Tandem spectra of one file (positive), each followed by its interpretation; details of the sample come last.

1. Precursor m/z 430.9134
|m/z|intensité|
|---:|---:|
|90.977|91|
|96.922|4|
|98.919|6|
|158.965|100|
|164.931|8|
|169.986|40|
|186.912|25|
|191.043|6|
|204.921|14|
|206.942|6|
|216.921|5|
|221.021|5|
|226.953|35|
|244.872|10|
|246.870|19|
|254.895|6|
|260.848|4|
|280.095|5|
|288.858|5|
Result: Probably not a sample metabolite as such: salt cluster ion, C6H6O12Na7+. Retention 0.2 min.

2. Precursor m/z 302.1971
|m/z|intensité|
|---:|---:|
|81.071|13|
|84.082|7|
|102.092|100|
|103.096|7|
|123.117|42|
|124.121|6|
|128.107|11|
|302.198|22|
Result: Ion C15H28NO5+, likely [M+H]+ of C15H27NO5; structure open. A better scan would help confirm this. Retention 0.8 min.

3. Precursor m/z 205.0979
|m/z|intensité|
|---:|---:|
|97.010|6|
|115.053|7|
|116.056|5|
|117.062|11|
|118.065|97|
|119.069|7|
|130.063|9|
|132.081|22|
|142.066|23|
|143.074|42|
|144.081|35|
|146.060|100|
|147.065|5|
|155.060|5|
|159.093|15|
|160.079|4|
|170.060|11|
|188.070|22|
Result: Ion C11H13N2O2+, likely [M+H]+ of C11H12N2O2; structure open. A better scan would help confirm this. Retention 0.8 min.
Chance of each structure for C11H12N2O2 [M+H]+: Tryptophan, NC(Cc1c[nH]c2ccccc12)C(=O)O, p=18% | something else, p=82%

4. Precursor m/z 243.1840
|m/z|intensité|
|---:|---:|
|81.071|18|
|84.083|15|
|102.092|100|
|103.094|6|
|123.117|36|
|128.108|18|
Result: Fragments with one fitting formula: 128.108 C7H14NO+, 123.117 C9H15+. Retention 1.6 min.

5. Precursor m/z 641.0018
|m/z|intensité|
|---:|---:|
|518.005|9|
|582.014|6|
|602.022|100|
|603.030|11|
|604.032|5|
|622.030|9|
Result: Reads as inorganic or metal-containing ion. A better scan would help confirm this. Retention 2.4 min.

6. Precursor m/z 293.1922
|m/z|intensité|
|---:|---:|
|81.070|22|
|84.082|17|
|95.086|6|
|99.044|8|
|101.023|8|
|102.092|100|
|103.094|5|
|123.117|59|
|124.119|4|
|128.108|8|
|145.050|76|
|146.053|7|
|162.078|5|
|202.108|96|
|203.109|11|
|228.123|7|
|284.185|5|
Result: Fragments with one fitting formula: 123.117 C9H15+, 95.086 C7H11+, 84.082 C5H10N+, 81.070 C6H9+. Often a marker: 84.082 (lysine or pipecolate immonium); isomers are possible. Retention 2.6 min.

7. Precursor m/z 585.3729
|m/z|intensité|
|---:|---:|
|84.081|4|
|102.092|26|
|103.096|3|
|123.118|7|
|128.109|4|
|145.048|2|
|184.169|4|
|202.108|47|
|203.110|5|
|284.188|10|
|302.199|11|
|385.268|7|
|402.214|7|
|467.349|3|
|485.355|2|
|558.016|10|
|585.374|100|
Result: Ion C30H53N2O9+, likely [M+H]+ of C30H52N2O9; structure open. Retention 2.6 min.

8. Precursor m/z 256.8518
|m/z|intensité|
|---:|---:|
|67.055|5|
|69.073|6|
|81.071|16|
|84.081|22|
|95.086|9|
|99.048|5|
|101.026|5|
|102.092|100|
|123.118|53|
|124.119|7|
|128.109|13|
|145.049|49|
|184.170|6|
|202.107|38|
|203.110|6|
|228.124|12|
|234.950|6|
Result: Unknown. Retention 2.7 min.

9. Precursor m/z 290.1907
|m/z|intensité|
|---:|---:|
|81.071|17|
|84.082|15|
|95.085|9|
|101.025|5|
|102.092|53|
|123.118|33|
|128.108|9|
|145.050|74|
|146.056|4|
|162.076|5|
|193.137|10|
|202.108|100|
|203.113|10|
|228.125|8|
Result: Fragments with one fitting formula: 128.108 C7H14NO+, 123.118 C9H15+, 102.092 C5H12NO+, 84.082 C5H10N+, 81.071 C6H9+. Often a marker: 84.082 (lysine or pipecolate immonium); isomers are possible. Retention 2.9 min.

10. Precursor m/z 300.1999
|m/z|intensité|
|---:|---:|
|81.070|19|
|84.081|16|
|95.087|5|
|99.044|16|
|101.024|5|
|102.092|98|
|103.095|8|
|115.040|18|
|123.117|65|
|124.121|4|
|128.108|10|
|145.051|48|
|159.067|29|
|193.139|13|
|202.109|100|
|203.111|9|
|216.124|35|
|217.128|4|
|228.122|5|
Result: Probably not a sample metabolite as such: magnesium adduct ion, MgC12H31NO4Na+. Retention 3.0 min.

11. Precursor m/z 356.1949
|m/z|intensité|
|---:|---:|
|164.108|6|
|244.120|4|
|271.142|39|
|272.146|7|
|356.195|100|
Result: Ion C18H27N3NaO3+, likely [M+Na]+ of C18H27N3O3; structure open. This ion alone may not settle the call. Retention 3.0 min.

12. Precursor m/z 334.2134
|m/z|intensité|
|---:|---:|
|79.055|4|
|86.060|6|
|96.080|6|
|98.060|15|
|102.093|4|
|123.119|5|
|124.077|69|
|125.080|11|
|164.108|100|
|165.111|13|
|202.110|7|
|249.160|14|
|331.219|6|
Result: Ion C18H28N3O3+, likely [M+H]+ of C18H27N3O3; structure open. Retention 3.0 min.
Chance of each structure for C18H27N3O3 [M+H]+: O=C1CCCN1C=CCC(CCN1CCCC1=O)N1CCCC1=O (in silico), p=7% | O=C1CCCN1C1CC(N2CCCC2=O)CC(N2CCCC2=O)C1 (in silico), p=3% | something else, p=90%

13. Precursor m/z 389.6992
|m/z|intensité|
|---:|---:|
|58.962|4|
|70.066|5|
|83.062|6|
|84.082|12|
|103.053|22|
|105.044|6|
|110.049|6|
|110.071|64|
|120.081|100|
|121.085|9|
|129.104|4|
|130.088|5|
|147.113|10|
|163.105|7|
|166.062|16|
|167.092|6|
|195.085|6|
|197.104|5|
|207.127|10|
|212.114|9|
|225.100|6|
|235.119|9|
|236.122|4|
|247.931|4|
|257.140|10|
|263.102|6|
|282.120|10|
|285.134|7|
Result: Fragments with one fitting formula: 147.113 C6H15N2O2+, 120.081 C8H10N+, 110.071 C5H8N3+, 84.082 C5H10N+. Often a marker: 120.081 (phenylalanine immonium), 110.071 (histidine immonium); isomers are possible. Retention 3.0 min.

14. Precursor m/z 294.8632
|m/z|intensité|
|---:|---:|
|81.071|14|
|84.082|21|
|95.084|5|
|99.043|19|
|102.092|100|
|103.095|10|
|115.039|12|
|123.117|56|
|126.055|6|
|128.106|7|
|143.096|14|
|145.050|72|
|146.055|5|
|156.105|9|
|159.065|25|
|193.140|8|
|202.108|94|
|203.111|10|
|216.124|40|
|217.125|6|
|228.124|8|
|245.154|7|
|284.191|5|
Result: Fragments with one fitting formula: 84.082 C5H10N+, 81.071 C6H9+. Often a marker: 84.082 (lysine or pipecolate immonium); isomers are possible. Retention 3.1 min.

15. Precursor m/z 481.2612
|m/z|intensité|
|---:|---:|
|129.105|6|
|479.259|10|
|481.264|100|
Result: Tentative composition C20H42NaO11+. This ion alone may not settle the call. Retention 3.1 min.

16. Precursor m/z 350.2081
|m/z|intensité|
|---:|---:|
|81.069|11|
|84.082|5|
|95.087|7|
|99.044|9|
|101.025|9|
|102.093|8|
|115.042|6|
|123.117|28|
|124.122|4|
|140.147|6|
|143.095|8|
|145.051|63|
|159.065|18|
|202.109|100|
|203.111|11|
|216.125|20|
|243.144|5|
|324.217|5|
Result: Ion C18H28N3O4+, likely [M+H]+ of C18H27N3O4; structure open. A better scan would help confirm this. Retention 3.2 min.
Chance of each structure for C18H27N3O4 [M+H]+: Leu-Ala-Phe, CC(C)CC(N)C(=O)NC(C)C(=O)NC(Cc1ccccc1)C(=O)O, p=6% | Phe-Ala-Ile, CCC(C)C(NC(=O)C(C)NC(=O)C(N)Cc1ccccc1)C(=O)O, p=6% | Phe-Ile-Ala, CCC(C)C(NC(=O)C(N)Cc1ccccc1)C(=O)NC(C)C(=O)O, p=4% | Ala-Phe-Leu, CC(C)CC(NC(=O)C(Cc1ccccc1)NC(=O)C(C)N)C(=O)O, p=4% | Phe-Leu-Ala, CC(C)CC(NC(=O)C(N)Cc1ccccc1)C(=O)NC(C)C(=O)O, p=4% | something else, p=76%

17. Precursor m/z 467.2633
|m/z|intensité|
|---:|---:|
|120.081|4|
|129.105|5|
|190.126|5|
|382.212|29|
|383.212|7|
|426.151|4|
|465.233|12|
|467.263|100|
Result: Tentative composition C24H36N4NaO4+. Retention 3.3 min.

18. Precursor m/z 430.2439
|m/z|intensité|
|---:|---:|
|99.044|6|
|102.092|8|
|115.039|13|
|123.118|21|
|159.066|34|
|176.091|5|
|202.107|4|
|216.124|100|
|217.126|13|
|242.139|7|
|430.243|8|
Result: Assigned ions: 216.124 C10H18NO4+, 159.066 C7H11O4+. Likely COC(=O)CCC(=O)OCCN1C(C)(C)CC(OC(=O)CCC(=O)OC)CC1(C)C (C21H35NO8, [M+H]+). Class: Carboxylic acids and derivatives. Retention 3.4 min.
Chance of each structure for C21H35NO8 [M+H]+: COC(=O)CCC(=O)OCCN1C(C)(C)CC(OC(=O)CCC(=O)OC)CC1(C)C, p=78% | something else, p=22%

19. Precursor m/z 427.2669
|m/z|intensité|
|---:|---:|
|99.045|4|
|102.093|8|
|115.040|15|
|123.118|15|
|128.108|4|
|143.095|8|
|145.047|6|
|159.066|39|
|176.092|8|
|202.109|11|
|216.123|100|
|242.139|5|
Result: Fragments with one fitting formula: 123.118 C9H15+, 115.040 C5H7O3+. Retention 3.4 min.

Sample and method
Organism: Mus musculus
Mass spectrometer: impact
Preparation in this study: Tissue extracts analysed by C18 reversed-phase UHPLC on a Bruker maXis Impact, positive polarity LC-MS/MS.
Material: uterus
Treatment: Trichomonas colonization
Method: C18 RP-UHPLC positive maXis Impact
